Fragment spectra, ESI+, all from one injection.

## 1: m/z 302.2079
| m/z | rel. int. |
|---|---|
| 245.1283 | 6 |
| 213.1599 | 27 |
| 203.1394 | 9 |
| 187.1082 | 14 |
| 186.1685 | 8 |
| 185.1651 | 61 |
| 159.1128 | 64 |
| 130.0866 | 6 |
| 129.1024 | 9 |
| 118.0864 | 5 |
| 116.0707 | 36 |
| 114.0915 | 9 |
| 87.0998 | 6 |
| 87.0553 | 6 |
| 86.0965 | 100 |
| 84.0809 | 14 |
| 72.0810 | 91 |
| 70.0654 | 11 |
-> Tentatively Val-Ala-Ile, CCC(C)C(NC(=O)C(C)NC(=O)C(N)C(C)C)C(=O)O or a related isomer (C14H27N3O4, [M+H]+). Class: Polypeptides. Observed at 49 s.
Fragment ions: 70.0654 C4H8N+; 72.0810 C4H10N+; 84.0809 C5H10N+; 86.0965 C5H12N+; 87.0553 C3H7N2O+; 114.0915 C6H12NO+; 116.0707 C5H10NO2+; 118.0864 C5H12NO2+; 129.1024 C6H13N2O+; 130.0866 C6H12NO2+; 159.1128 C7H15N2O2+; 185.1651 C10H21N2O+; 187.1082 C8H15N2O3+; 203.1394 C9H19N2O3+ (C5H9NO lost); 213.1599 C11H21N2O2+ (C3H7NO2 lost)

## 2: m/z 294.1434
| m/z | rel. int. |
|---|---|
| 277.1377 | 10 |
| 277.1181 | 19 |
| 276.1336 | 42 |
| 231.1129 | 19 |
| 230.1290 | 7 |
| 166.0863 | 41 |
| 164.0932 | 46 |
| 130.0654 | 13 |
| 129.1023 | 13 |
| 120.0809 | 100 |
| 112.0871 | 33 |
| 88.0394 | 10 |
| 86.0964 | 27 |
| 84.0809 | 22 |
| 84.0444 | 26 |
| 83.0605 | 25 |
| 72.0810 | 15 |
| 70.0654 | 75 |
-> Tentatively Gln-Phe, NC(=O)CCC(N)C(=O)NC(Cc1ccccc1)C(=O)O or a related isomer (C14H19N3O4, [M+H]+). Observed at 59 s.
Structure candidates for C14H19N3O4 [M+H]+, most likely first: Gln-Phe, NC(=O)CCC(N)C(=O)NC(Cc1ccccc1)C(=O)O 0.68; other 0.32
Fragment ions: 70.0654 C4H8N+; 72.0810 C4H10N+; 83.0605 C4H7N2+; 84.0444 C4H6NO+; 84.0809 C5H10N+; 86.0964 C5H12N+; 88.0394 C3H6NO2+; 112.0871 C5H10N3+; 120.0809 C8H10N+; 129.1023 C6H13N2O+; 130.0654 C9H8N+; 166.0863 C9H12NO2+; 230.1290 C13H16N3O+ (CH2O2 + H2O lost); 231.1129 C13H15N2O2+ (CH5NO2 lost); 276.1336 C14H18N3O3+ (H2O lost); 277.1181 C14H17N2O4+ (NH3 lost)

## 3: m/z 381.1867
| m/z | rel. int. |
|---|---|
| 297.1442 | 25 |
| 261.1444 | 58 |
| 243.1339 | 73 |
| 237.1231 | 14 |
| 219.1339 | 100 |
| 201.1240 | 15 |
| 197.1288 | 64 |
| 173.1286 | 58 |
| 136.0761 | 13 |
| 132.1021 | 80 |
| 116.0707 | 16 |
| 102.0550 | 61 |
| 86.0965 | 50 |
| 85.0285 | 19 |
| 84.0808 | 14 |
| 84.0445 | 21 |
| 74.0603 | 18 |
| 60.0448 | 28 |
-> Likely formula C15H28N2O9 ([M+H]+, ion C15H29N2O9+). Observed at 57 s.
Fragment ions: 60.0448 C2H6NO+; 74.0603 C3H8NO+; 84.0445 C4H6NO+; 84.0808 C5H10N+; 85.0285 C4H5O2+; 86.0965 C5H12N+; 102.0550 C4H8NO2+; 116.0707 C5H10NO2+; 132.1021 C6H14NO2+; 136.0761 C8H10NO+; 173.1286 C8H17N2O2+; 197.1288 C10H17N2O2+; 201.1240 C9H17N2O3+; 219.1339 C9H19N2O4+; 237.1231 C12H17N2O3+; 243.1339 C11H19N2O4+; 261.1444 C11H21N2O5+; 297.1442 C14H21N2O5+ (CH8O4 lost)

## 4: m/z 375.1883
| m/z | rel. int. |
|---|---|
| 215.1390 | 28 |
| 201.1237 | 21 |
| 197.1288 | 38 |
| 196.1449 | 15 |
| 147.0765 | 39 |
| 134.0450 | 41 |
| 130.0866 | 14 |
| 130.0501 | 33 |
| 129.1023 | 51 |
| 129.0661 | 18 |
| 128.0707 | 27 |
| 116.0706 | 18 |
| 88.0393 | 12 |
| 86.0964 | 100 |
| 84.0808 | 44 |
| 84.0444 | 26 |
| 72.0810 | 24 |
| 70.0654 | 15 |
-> Tentatively Asp-Leu-Gln, CC(C)CC(NC(=O)C(N)CC(=O)O)C(=O)NC(CCC(N)=O)C(=O)O or a related isomer (C15H26N4O7, [M+H]+). Observed at 26 s.
Fragment ions: 70.0654 C4H8N+; 72.0810 C4H10N+; 84.0444 C4H6NO+; 84.0808 C5H10N+; 86.0964 C5H12N+; 88.0393 C3H6NO2+; 116.0706 C5H10NO2+; 128.0707 C6H10NO2+; 129.0661 C5H9N2O2+; 129.1023 C6H13N2O+; 130.0501 C5H8NO3+; 130.0866 C6H12NO2+; 134.0450 C4H8NO4+; 147.0765 C5H11N2O3+; 196.1449 C10H18N3O+; 197.1288 C10H17N2O2+; 201.1237 C9H17N2O3+; 215.1390 C10H19N2O3+

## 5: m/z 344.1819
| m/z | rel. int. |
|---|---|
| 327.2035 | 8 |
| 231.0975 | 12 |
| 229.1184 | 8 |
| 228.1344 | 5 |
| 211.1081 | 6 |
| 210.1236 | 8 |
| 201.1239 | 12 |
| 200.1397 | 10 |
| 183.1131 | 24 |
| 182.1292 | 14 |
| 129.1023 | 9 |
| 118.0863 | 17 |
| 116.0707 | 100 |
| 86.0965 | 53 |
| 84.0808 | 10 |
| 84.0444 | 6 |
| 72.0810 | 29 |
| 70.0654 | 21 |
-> Tentatively Leu-Asp-Pro, CC(C)CC(N)C(=O)NC(CC(=O)O)C(=O)N1CCCC1C(=O)O or a related isomer (C15H25N3O6, [M+H]+). Observed at 44 s.
Structure candidates for C15H25N3O6 [M+H]+, most likely first: Leu-Asp-Pro, CC(C)CC(N)C(=O)NC(CC(=O)O)C(=O)N1CCCC1C(=O)O 0.17; Ile-Asp-Pro, CCC(C)C(N)C(=O)NC(CC(=O)O)C(=O)N1CCCC1C(=O)O 0.06; other 0.77
Fragment ions: 70.0654 C4H8N+; 72.0810 C4H10N+; 84.0444 C4H6NO+; 84.0808 C5H10N+; 86.0965 C5H12N+; 116.0707 C5H10NO2+; 118.0863 C5H12NO2+; 129.1023 C6H13N2O+; 182.1292 C9H16N3O+; 183.1131 C9H15N2O2+; 200.1397 C9H18N3O2+; 201.1239 C9H17N2O3+; 210.1236 C10H16N3O2+; 211.1081 C10H15N2O3+; 228.1344 C10H18N3O3+; 229.1184 C10H17N2O4+; 231.0975 C9H15N2O5+

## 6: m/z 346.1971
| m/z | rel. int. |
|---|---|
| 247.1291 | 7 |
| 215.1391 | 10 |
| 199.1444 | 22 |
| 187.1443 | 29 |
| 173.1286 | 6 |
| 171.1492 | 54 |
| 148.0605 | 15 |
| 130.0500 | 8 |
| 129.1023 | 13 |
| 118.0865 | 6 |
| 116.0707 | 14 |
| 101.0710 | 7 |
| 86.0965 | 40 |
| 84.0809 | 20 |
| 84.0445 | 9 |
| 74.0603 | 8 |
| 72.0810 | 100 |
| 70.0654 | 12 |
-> Tentatively Val-Val-Glu, CC(C)C(N)C(=O)NC(C(=O)NC(CCC(=O)O)C(=O)O)C(C)C or a related isomer (C15H27N3O6, [M+H]+). Observed at 26 s.
Fragment ions: 70.0654 C4H8N+; 72.0810 C4H10N+; 74.0603 C3H8NO+; 84.0445 C4H6NO+; 84.0809 C5H10N+; 86.0965 C5H12N+; 101.0710 C4H9N2O+; 116.0707 C5H10NO2+; 118.0865 C5H12NO2+; 129.1023 C6H13N2O+; 130.0500 C5H8NO3+; 148.0605 C5H10NO4+; 171.1492 C9H19N2O+; 173.1286 C8H17N2O2+; 187.1443 C9H19N2O2+; 199.1444 C10H19N2O2+; 215.1391 C10H19N2O3+; 247.1291 C10H19N2O5+ (C5H9NO lost)

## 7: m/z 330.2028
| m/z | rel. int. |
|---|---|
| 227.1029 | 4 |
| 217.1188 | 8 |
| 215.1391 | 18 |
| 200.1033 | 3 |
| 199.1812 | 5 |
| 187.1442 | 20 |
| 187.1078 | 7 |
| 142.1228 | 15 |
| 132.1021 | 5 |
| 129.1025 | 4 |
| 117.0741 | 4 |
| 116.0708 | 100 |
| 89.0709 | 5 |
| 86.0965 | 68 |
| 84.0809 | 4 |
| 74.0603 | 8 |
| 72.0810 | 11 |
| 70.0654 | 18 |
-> Tentatively Ile-Thr-Pro, CCC(C)C(N)C(=O)NC(C(=O)N1CCCC1C(=O)O)C(C)O or a related isomer (C15H27N3O5, [M+H]+). Observed at 56 s.
Structure candidates for C15H27N3O5 [M+H]+, most likely first: Ile-Thr-Pro, CCC(C)C(N)C(=O)NC(C(=O)N1CCCC1C(=O)O)C(C)O 0.09; Leu-Thr-Pro, CC(C)CC(N)C(=O)NC(C(=O)N1CCCC1C(=O)O)C(C)O 0.07; other 0.84
Fragment ions: 70.0654 C4H8N+; 72.0810 C4H10N+; 74.0603 C3H8NO+; 84.0809 C5H10N+; 86.0965 C5H12N+; 89.0709 C3H9N2O+; 116.0708 C5H10NO2+; 129.1025 C6H13N2O+; 132.1021 C6H14NO2+; 142.1228 C8H16NO+; 187.1078 C8H15N2O3+; 187.1442 C9H19N2O2+; 199.1812 C11H23N2O+; 215.1391 C10H19N2O3+; 217.1188 C9H17N2O4+; 227.1029 C10H15N2O4+

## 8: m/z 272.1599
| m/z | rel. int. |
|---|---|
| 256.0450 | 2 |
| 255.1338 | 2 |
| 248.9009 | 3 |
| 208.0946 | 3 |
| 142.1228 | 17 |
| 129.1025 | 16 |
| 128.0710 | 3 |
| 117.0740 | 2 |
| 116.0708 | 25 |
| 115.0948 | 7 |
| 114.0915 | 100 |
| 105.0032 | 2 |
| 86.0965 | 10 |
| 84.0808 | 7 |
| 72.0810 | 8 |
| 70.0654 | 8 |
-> Ion formula probably C12H22N3O4+. Observed at 66 s.
Fragment ions: 70.0654 C4H8N+; 72.0810 C4H10N+; 84.0808 C5H10N+; 86.0965 C5H12N+; 114.0915 C6H12NO+; 116.0708 C5H10NO2+; 129.1025 C6H13N2O+; 142.1228 C8H16NO+

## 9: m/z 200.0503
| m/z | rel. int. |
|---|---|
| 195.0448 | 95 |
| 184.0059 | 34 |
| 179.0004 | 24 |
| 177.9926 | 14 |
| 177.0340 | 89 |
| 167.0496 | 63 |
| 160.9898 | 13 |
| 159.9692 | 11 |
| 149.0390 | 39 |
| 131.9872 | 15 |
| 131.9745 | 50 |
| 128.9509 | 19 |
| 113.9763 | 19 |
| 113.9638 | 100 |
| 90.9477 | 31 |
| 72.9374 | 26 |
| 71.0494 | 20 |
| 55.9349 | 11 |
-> Losses from the precursor: C5H8 to 131.9872. Low-mass fragments fit 71.0494 C4H7O+. Observed at 72 s.

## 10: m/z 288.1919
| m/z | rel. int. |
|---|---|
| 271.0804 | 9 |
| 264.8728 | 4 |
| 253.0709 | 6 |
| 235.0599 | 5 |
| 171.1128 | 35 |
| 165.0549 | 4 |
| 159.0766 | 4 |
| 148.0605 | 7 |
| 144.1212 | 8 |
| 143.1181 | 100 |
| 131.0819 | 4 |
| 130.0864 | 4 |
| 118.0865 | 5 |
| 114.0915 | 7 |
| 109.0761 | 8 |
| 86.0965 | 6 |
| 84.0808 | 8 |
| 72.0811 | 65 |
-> Tentatively Ala-Val-Val, CC(N)C(=O)NC(C(=O)NC(C(=O)O)C(C)C)C(C)C or a related isomer (C13H25N3O4, [M+H]+). Observed at 53 s.
Structure candidates for C13H25N3O4 [M+H]+, most likely first: Ala-Val-Val, CC(N)C(=O)NC(C(=O)NC(C(=O)O)C(C)C)C(C)C 0.61; other 0.39
Fragment ions: 72.0811 C4H10N+; 84.0808 C5H10N+; 86.0965 C5H12N+; 109.0761 C6H9N2+; 114.0915 C6H12NO+; 118.0865 C5H12NO2+; 131.0819 C5H11N2O2+; 143.1181 C7H15N2O+; 148.0605 C5H10NO4+; 159.0766 C6H11N2O3+; 171.1128 C8H15N2O2+

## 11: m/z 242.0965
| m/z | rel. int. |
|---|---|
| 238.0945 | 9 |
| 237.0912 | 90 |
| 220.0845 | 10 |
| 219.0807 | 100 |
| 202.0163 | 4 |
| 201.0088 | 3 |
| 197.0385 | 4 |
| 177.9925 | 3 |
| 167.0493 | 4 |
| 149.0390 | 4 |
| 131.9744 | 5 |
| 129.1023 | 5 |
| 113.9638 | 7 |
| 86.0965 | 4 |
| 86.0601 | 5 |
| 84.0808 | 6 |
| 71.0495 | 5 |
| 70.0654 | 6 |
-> Low-mass fragments fit 86.0601 C4H8NO+, 84.0808 C5H10N+, 70.0654 C4H8N+. Observed at 72 s.

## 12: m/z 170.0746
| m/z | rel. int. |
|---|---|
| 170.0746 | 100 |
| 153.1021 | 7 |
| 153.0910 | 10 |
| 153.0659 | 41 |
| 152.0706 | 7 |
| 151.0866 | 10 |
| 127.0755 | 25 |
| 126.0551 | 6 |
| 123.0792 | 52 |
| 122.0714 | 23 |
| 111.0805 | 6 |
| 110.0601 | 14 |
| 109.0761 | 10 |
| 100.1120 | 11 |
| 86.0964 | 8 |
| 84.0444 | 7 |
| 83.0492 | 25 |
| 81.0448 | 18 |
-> Tentatively 2-methyl-5-(methylsulfanylmethyl)pyrimidin-4-amine, CSCc1cnc(C)nc1N (C7H11N3S, [M+H]+). Observed at 24 s.

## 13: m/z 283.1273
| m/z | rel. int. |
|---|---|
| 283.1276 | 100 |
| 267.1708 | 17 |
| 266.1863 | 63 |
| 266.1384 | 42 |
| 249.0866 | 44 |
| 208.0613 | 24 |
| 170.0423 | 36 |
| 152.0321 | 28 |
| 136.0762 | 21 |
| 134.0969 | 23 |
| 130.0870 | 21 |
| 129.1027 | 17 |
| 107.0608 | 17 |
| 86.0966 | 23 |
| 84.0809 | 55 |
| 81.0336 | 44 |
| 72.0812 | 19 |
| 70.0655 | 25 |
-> Ion formula probably C11H20N2NaO5+. Another ion of the same compound would help confirm this. Observed at 43 s.
Fragment ions: 70.0655 C4H8N+; 72.0812 C4H10N+; 81.0336 C5H5O+; 84.0809 C5H10N+; 86.0966 C5H12N+; 107.0608 C6H7N2+; 129.1027 C6H13N2O+; 130.0870 C6H12NO2+; 134.0969 C9H12N+; 136.0762 C8H10NO+; 152.0321 C5H7NNaO3+; 170.0423 C5H9NNaO4+; 283.1276 C11H20N2NaO5+ (precursor)

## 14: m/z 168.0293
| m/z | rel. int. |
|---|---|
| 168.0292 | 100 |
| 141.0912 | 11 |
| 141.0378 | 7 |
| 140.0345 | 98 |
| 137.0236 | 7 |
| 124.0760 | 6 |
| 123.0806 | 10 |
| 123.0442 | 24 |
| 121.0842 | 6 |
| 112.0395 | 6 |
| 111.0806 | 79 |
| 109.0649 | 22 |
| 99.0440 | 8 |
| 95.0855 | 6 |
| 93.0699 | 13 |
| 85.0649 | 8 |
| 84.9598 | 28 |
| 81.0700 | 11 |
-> Likely formula C7H5NO4 ([M+H]+, ion C7H6NO4+). Observed at 50 s.

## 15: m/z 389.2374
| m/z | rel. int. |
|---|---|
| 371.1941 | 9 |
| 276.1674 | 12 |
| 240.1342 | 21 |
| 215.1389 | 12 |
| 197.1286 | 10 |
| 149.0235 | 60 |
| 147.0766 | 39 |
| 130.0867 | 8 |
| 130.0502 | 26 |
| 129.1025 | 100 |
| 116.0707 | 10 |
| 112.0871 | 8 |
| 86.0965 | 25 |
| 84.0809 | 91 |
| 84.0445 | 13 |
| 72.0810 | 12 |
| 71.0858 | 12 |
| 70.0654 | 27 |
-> Likely formula C17H32N4O6 ([M+H]+, ion C17H33N4O6+). Observed at 25 s.
Structure candidates for C17H32N4O6 [M+H]+, most likely first: Lys-Glu-Ile, CCC(C)C(NC(=O)C(CCC(=O)O)NC(=O)C(N)CCCCN)C(=O)O 0.08; Lys-Glu-Leu, CC(C)CC(NC(=O)C(CCC(=O)O)NC(=O)C(N)CCCCN)C(=O)O 0.08; other 0.84
Fragment ions: 70.0654 C4H8N+; 71.0858 C5H11+; 72.0810 C4H10N+; 84.0445 C4H6NO+; 84.0809 C5H10N+; 86.0965 C5H12N+; 112.0871 C5H10N3+; 116.0707 C5H10NO2+; 129.1025 C6H13N2O+; 130.0502 C5H8NO3+; 130.0867 C6H12NO2+; 147.0766 C5H11N2O3+; 149.0235 C8H5O3+; 197.1286 C10H17N2O2+; 215.1389 C10H19N2O3+; 240.1342 C11H18N3O3+

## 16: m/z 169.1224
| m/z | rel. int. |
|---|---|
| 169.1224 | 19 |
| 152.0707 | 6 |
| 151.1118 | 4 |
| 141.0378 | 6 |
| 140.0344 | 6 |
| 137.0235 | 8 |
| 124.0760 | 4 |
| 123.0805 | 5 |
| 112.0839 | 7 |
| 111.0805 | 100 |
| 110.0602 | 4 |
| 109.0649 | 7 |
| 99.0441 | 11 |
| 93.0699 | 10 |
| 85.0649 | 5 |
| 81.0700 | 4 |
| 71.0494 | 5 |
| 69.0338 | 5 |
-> Likely formula C10H16O2 ([M+H]+, ion C10H17O2+). Observed at 47 s.
Fragment ions: 69.0338 C4H5O+; 71.0494 C4H7O+ (C6H10O lost); 81.0700 C6H9+ (C4H8O2 lost); 85.0649 C5H9O+ (C5H8O lost); 93.0699 C7H9+ (C3H8O2 lost); 99.0441 C5H7O2+ (C5H10 lost); 109.0649 C7H9O+ (C3H8O lost); 111.0805 C7H11O+ (C3H6O lost); 123.0805 C8H11O+ (C2H6O lost); 151.1118 C10H15O+ (H2O lost); 169.1224 C10H17O2+ (precursor)

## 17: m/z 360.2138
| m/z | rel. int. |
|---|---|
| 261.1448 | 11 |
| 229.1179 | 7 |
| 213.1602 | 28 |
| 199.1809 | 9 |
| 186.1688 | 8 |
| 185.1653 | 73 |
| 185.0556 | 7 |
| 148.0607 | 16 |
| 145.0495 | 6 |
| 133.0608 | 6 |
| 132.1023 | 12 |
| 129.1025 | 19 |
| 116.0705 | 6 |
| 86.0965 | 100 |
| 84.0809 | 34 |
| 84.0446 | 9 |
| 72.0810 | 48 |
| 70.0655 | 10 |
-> Tentatively Ile-Val-Glu, CCC(C)C(N)C(=O)NC(C(=O)NC(CCC(=O)O)C(=O)O)C(C)C or a related isomer (C16H29N3O6, [M+H]+). Observed at 48 s.
Structure candidates for C16H29N3O6 [M+H]+, most likely first: Leu-Val-Glu, CC(C)CC(N)C(=O)NC(C(=O)NC(CCC(=O)O)C(=O)O)C(C)C 0.18; Ile-Val-Glu, CCC(C)C(N)C(=O)NC(C(=O)NC(CCC(=O)O)C(=O)O)C(C)C 0.09; Val-Leu-Glu, CC(C)CC(NC(=O)C(N)C(C)C)C(=O)NC(CCC(=O)O)C(=O)O 0.04; other 0.69
Fragment ions: 70.0655 C4H8N+; 72.0810 C4H10N+; 84.0446 C4H6NO+; 84.0809 C5H10N+; 86.0965 C5H12N+; 116.0705 C5H10NO2+; 129.1025 C6H13N2O+; 132.1023 C6H14NO2+; 133.0608 C4H9N2O3+; 145.0495 C6H9O4+; 148.0607 C5H10NO4+; 185.0556 C7H9N2O4+; 185.1653 C10H21N2O+; 199.1809 C11H23N2O+; 213.1602 C11H21N2O2+; 229.1179 C10H17N2O4+; 261.1448 C11H21N2O5+ (C5H9NO lost)

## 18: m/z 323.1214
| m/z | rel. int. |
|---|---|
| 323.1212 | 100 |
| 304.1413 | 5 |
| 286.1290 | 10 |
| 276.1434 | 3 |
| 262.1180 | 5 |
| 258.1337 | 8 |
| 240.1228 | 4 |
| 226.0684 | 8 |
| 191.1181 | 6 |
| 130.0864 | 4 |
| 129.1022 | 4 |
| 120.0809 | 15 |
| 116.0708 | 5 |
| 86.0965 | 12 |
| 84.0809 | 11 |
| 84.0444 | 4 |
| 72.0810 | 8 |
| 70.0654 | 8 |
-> Low-mass fragments fit 130.0864 C6H12NO2+, 129.1022 C6H13N2O+, 120.0809 C8H10N+, 116.0708 C5H10NO2+, 86.0965 C5H12N+, 84.0809 C5H10N+, 84.0444 C4H6NO+, 72.0810 C4H10N+, 70.0654 C4H8N+. Observed at 37 s.

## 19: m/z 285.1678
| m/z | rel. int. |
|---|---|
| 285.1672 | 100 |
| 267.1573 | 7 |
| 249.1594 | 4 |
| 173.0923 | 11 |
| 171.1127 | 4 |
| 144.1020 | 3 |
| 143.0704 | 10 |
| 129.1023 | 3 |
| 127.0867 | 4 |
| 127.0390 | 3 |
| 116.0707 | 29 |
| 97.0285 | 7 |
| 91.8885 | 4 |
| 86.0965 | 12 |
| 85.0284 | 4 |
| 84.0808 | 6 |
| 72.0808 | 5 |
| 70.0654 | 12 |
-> Losses from the precursor: H2O to 267.1573. Low-mass fragments fit 143.0704 C7H11O3+, 129.1023 C6H13N2O+, 127.0867 C6H11N2O+, 127.0390 C6H7O3+, 97.0285 C5H5O2+, 86.0965 C5H12N+, 85.0284 C4H5O2+, 84.0808 C5H10N+, 72.0808 C4H10N+, 70.0654 C4H8N+. Formula candidates: C11H21N6O3+ 0.41. Observed at 67 s.

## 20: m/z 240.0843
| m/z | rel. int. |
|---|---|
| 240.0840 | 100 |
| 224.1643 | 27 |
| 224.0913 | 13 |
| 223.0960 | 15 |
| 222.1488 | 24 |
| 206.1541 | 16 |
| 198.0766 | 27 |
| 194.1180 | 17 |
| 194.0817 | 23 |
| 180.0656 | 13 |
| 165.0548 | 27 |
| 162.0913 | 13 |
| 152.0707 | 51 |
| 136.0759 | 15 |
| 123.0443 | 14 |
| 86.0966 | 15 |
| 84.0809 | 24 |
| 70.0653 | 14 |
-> Ion formula probably C9H15NNaO5+. Another ion of the same compound would help confirm this. Observed at 46 s.
Fragment ions: 70.0653 C4H8N+; 84.0809 C5H10N+; 86.0966 C5H12N+; 123.0443 C7H7O2+; 136.0759 C8H10NO+; 152.0707 C8H10NO2+ (CH5NaO3 lost); 165.0548 C9H9O3+ (H6NNaO2 lost); 180.0656 C9H10NO3+ (H5NaO2 lost); 198.0766 C9H12NO4+ (H3NaO lost); 240.0840 C9H15NNaO5+ (precursor)

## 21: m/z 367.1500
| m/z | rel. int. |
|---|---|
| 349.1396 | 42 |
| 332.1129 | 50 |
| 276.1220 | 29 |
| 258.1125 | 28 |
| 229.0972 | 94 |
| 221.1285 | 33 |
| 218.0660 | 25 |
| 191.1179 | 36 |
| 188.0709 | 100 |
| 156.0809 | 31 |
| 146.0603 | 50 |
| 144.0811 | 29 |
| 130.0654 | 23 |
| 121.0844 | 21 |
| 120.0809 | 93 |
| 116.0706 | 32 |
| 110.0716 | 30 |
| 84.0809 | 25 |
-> Tentatively 1-beta-D-Glucopyranosyl-L-tryptophan, NC(Cc1cn(C2OC(CO)C(O)C(O)C2O)c2ccccc12)C(=O)O or a related isomer (C17H22N2O7, [M+H]+). Observed at 54 s.
Structure candidates for C17H22N2O7 [M+H]+, most likely first: 1-beta-D-Glucopyranosyl-L-tryptophan, NC(Cc1cn(C2OC(CO)C(O)C(O)C2O)c2ccccc12)C(=O)O 0.16; Tryptophan 2-C-mannoside, NC(Cc1c(C2OC(CO)C(O)C(O)C2O)[nH]c2ccccc12)C(=O)O 0.11; other 0.73
Fragment ions: 84.0809 C5H10N+; 116.0706 C5H10NO2+; 120.0809 C8H10N+; 130.0654 C9H8N+; 144.0811 C10H10N+; 146.0603 C9H8NO+; 156.0809 C11H10N+; 188.0709 C11H10NO2+; 191.1179 C11H15N2O+; 218.0660 C8H12NO6+; 221.1285 C12H17N2O2+; 229.0972 C13H13N2O2+; 258.1125 C15H16NO3+; 332.1129 C17H18NO6+ (H2O + NH3 lost); 349.1396 C17H21N2O6+ (H2O lost)

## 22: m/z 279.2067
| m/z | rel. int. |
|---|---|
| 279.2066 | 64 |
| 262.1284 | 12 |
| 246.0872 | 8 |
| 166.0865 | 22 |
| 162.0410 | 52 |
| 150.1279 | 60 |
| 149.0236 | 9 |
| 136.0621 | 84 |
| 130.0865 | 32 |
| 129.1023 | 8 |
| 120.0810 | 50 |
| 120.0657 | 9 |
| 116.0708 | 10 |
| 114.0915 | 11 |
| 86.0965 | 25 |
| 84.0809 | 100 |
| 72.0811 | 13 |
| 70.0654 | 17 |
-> Ion formula probably C16H27N2O2+. Observed at 61 s.
Fragment ions: 70.0654 C4H8N+; 72.0811 C4H10N+; 84.0809 C5H10N+; 86.0965 C5H12N+; 114.0915 C6H12NO+; 116.0708 C5H10NO2+; 120.0810 C8H10N+; 129.1023 C6H13N2O+; 130.0865 C6H12NO2+; 150.1279 C10H16N+; 166.0865 C9H12NO2+; 279.2066 C16H27N2O2+ (precursor)

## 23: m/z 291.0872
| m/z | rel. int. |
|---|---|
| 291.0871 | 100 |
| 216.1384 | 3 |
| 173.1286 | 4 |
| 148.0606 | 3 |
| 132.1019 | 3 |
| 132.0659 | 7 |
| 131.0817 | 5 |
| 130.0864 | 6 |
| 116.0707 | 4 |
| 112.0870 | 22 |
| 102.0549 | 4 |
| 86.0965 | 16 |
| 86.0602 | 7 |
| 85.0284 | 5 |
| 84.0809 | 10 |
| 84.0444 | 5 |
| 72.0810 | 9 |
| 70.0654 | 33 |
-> Low-mass fragments fit 148.0606 C5H10NO4+, 132.1019 C6H14NO2+, 132.0659 C5H10NO3+, 131.0817 C5H11N2O2+, 130.0864 C6H12NO2+, 116.0707 C5H10NO2+, 112.0870 C5H10N3+, 102.0549 C4H8NO2+, 86.0965 C5H12N+, 86.0602 C4H8NO+, 85.0284 C4H5O2+, 84.0809 C5H10N+, 84.0444 C4H6NO+, 72.0810 C4H10N+, 70.0654 C4H8N+. Formula candidates: C8H15N6O4S+ 0.32. Observed at 53 s.

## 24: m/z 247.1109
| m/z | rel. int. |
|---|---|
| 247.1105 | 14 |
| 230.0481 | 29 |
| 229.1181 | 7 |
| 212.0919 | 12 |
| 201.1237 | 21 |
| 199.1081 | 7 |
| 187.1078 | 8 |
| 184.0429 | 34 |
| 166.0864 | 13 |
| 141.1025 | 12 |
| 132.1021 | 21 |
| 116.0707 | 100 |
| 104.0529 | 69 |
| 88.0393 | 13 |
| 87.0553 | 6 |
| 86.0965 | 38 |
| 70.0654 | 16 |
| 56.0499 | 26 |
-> [M+H]+ of C10H18N2O3S; probably Methionylproline, CSCCC(N)C(=O)N1CCCC1C(=O)O or a near isomer. Class: Carboxylic acids and derivatives. Observed at 36 s.
Structure candidates for C10H18N2O3S [M+H]+, most likely first: Methionylproline, CSCCC(N)C(=O)N1CCCC1C(=O)O 0.70; other 0.30
Fragment ions: 56.0499 C3H6N+; 70.0654 C4H8N+; 86.0965 C5H12N+; 87.0553 C3H7N2O+; 88.0393 C3H6NO2+; 104.0529 C4H10NS+; 116.0707 C5H10NO2+; 132.1021 C6H14NO2+; 141.1025 C7H13N2O+; 166.0864 C9H12NO2+ (CH7NOS lost); 184.0429 C8H10NO2S+ (C2H9NO lost); 187.1078 C8H15N2O3+ (C2H4S lost); 199.1081 C9H15N2O3+ (CH4S lost); 201.1237 C9H17N2O3+ (CH2S lost); 247.1105 C10H19N2O3S+ (precursor)

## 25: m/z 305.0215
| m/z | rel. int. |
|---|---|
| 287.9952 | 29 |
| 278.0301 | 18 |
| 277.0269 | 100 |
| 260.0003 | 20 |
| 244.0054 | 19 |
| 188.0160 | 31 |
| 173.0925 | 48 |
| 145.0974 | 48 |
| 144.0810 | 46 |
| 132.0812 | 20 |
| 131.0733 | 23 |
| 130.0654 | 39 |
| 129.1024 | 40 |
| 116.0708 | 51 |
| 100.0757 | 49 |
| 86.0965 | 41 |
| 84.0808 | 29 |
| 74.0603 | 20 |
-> Reads as iron adduct ion (FeC12H13N2O4+). This scan alone may not settle the call. Observed at 63 s.

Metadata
Organism or sample type: Homo sapiens
Mass spectrometer: Q Exactive
Study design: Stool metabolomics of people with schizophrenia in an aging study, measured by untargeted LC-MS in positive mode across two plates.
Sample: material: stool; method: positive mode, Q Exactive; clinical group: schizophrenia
Study: Schizophrenia and aging study
MassIVE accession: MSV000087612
